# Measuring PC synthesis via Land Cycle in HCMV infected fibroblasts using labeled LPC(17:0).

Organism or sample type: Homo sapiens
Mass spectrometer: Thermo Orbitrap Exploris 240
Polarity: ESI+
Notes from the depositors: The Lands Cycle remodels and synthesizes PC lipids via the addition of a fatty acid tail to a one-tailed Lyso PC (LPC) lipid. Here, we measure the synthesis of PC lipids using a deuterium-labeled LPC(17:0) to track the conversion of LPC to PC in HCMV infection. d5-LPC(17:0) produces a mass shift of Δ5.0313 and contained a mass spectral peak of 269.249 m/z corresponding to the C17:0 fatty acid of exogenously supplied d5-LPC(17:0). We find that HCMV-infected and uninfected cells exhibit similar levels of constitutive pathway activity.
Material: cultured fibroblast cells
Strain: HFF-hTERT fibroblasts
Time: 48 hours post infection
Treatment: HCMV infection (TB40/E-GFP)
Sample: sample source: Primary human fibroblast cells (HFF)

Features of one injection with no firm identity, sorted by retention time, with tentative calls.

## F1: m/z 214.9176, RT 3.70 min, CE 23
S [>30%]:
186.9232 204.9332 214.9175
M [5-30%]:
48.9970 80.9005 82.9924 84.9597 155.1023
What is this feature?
Likely inorganic or metal-containing ion.

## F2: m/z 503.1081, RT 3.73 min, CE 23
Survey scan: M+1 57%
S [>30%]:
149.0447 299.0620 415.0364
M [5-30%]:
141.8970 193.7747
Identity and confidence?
Likely siloxane background ion. This scan alone may not settle the call.

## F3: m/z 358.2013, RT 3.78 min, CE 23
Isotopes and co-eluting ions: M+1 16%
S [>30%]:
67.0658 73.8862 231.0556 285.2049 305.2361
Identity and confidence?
Tentative composition C21H28NO4+. This scan alone may not settle the call.

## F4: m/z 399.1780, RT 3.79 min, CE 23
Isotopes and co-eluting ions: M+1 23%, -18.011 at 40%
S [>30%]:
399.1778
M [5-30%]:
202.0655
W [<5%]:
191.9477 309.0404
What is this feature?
Tentative composition C21H28NaO6+. This scan alone may not settle the call.

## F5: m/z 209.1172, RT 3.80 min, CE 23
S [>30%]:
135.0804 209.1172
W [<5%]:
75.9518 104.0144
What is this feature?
C12H17O3+; most likely C12H16O3 as [M+H]+. No structure assigned.
Peak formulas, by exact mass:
  135.0804 C9H11O+ (C3H6O2 lost)
  209.1172 C12H17O3+ (precursor)

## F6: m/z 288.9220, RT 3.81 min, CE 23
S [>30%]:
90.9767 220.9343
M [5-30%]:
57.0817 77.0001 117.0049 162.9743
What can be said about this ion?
Likely inorganic or metal-containing ion.

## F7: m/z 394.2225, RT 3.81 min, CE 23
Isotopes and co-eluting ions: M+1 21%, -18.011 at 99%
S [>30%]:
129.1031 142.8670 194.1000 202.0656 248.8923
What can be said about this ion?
Tentative composition C21H32NO6+. Another ion of the same compound would help confirm this. Much of the strong signal is not assigned to this ion.

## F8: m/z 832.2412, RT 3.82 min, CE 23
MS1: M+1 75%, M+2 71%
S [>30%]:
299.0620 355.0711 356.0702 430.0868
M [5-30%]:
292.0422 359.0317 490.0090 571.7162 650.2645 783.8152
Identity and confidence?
Likely siloxane background ion. This scan alone may not settle the call.

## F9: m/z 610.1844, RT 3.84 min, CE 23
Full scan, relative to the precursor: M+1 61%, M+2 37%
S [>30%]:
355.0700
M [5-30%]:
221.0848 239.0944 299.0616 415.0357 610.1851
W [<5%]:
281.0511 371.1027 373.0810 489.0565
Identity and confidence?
Likely siloxane background ion.

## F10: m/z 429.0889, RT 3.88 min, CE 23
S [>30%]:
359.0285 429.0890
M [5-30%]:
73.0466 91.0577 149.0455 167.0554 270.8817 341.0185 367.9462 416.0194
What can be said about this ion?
Likely siloxane background ion.

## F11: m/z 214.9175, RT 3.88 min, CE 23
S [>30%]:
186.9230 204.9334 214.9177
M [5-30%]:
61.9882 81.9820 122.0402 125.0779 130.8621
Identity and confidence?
Likely inorganic or metal-containing ion.

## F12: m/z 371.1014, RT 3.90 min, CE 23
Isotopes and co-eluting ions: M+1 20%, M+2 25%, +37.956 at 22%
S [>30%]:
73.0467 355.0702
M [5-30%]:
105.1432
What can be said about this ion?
Likely siloxane background ion. This scan alone may not settle the call.

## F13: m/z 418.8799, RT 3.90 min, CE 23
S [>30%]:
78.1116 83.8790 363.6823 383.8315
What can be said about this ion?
Likely inorganic or metal-containing ion. The spectrum may be mixed.

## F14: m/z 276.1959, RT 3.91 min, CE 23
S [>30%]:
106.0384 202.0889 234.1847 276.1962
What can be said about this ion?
Tentative composition C17H26NO2+. Another ion of the same compound would help confirm this.

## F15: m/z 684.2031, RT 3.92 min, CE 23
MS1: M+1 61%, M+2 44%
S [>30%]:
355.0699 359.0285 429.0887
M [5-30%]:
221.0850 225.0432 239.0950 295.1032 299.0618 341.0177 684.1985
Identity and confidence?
Likely siloxane background ion.

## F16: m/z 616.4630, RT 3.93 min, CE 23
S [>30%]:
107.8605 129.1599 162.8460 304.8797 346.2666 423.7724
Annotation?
Tentative composition C30H66NO11+. This scan alone may not settle the call. Much of the strong signal is not assigned to this ion.

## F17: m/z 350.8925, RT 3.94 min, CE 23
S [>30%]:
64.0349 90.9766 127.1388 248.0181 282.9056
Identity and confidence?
Likely inorganic or metal-containing ion. This scan alone may not settle the call.

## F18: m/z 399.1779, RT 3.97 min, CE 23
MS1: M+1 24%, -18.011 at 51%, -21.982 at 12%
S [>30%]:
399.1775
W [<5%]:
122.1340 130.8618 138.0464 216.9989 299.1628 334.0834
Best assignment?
Tentative composition C21H28NaO6+. This scan alone may not settle the call.

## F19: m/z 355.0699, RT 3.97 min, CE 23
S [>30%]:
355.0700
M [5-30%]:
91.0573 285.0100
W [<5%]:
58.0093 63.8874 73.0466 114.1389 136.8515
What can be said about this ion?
Likely siloxane background ion.

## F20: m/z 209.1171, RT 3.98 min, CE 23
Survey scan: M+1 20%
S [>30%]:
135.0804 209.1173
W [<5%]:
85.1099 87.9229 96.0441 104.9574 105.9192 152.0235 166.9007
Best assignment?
Tentative composition C12H17O3+.
Peak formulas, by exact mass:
  135.0804 C9H11O+ (C3H6O2 lost)
  209.1173 C12H17O3+ (precursor)

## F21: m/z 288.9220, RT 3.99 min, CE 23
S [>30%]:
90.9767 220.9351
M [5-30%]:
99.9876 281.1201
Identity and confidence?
Likely inorganic or metal-containing ion.

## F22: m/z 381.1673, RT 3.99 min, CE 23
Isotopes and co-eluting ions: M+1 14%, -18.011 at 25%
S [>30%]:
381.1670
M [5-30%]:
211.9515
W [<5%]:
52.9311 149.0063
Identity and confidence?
Tentative composition C21H26NaO5+. Another ion of the same compound would help confirm this.

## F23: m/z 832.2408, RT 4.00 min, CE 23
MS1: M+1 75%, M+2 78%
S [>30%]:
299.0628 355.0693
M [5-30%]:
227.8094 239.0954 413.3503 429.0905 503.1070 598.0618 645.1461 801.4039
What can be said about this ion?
Likely siloxane background ion.

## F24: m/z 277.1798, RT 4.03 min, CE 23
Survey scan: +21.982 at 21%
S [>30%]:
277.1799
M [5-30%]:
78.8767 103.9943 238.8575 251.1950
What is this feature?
Tentative composition C17H25O3+. This scan alone may not settle the call.

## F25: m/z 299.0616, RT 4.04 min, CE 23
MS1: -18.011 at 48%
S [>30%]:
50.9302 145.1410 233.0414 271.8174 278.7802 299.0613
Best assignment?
Likely inorganic or metal-containing ion.

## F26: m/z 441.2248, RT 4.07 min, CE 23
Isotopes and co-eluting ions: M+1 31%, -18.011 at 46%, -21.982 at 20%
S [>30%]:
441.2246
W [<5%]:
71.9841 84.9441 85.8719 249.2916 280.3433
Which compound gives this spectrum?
Tentative composition C24H34NaO6+. Another ion of the same compound would help confirm this.

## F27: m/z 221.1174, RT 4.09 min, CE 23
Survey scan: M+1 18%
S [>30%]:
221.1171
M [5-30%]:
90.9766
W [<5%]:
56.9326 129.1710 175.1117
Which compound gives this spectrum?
Tentative composition C13H17O3+. This scan alone may not settle the call.

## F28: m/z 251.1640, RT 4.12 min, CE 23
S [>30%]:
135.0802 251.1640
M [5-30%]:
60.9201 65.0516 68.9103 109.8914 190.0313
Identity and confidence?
Ion formula C15H23O3+; adduct and structure open. This scan alone may not settle the call.

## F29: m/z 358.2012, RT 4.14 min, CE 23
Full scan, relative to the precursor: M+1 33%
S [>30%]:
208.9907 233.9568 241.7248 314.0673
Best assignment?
Tentative composition C21H28NO4+. This scan alone may not settle the call.

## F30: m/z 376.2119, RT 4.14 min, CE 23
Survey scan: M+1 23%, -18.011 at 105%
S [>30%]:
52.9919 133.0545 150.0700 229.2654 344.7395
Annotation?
Tentative composition C21H30NO5+. Another ion of the same compound would help confirm this. Much of the strong signal is not assigned to this ion.

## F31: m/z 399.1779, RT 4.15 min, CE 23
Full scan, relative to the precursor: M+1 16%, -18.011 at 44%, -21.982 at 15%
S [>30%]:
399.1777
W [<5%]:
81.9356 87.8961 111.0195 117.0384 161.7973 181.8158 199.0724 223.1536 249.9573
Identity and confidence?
Tentative composition C21H28NaO6+. This scan alone may not settle the call.

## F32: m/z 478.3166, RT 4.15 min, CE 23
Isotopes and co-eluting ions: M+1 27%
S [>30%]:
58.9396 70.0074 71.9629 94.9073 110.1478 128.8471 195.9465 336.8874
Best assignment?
Tentative composition C27H44NO6+. This scan alone may not settle the call. Much of the strong signal is not assigned to this ion.

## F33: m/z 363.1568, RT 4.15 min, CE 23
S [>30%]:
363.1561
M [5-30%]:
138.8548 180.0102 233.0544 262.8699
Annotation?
Tentative composition C21H24NaO4+. Another ion of the same compound would help confirm this.

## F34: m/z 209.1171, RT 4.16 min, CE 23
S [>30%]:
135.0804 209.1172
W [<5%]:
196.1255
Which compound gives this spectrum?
Ion formula C12H17O3+; adduct and structure open. This scan alone may not settle the call.
Peak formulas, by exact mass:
  135.0804 C9H11O+ (C3H6O2 lost)
  209.1172 C12H17O3+ (precursor)
